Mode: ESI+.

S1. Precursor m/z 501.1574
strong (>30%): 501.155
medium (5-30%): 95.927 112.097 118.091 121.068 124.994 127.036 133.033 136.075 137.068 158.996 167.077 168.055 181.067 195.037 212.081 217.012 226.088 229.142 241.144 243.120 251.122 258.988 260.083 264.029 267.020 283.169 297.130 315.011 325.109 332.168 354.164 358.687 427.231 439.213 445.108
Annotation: Tentative composition C20H30NaO13+. A better scan would help confirm this. tR 159 s.

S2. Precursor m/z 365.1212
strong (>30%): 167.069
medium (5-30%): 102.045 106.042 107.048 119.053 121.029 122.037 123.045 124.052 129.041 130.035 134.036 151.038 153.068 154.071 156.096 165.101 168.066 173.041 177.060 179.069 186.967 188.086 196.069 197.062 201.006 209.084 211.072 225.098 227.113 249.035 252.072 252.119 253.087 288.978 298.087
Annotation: Low-mass fragments fit 168.066 C8H10NO3+, 123.045 C7H7O2+. tR 162 s.

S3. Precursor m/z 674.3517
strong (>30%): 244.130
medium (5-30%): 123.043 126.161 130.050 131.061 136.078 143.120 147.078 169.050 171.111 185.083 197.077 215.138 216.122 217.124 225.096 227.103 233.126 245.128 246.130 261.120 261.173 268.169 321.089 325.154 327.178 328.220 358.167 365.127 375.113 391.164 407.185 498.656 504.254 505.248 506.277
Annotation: Tentative composition C32H48N7O9+. Confidence 0.58. tR 166 s.
Possible structures for C32H47N7O9 [M+H]+ (probability): 0.20 CC(N)C(=O)NC(C(=O)N1CCCC1C(=O)NC(Cc1ccc(O)cc1)C(=O)N1CCCC1C(=O)NC(CCC(N)=O)C(=O)O)C(C)C | 0.80 none of these
Fragment ions: m/z 130.050 C5H8NO3+ | m/z 131.061 C8H7N2+ | m/z 215.138 C10H19N2O3+ | m/z 245.128 C14H17N2O2+ | m/z 268.169 C18H22NO+ | m/z 325.154 C19H21N2O3+ | m/z 328.220 C11H30N5O6+ | m/z 375.113 C13H19N4O9+

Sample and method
Acquired on: maXis
Study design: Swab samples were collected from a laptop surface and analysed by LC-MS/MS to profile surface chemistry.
Run type: blank
Project: laptop v3
Accession: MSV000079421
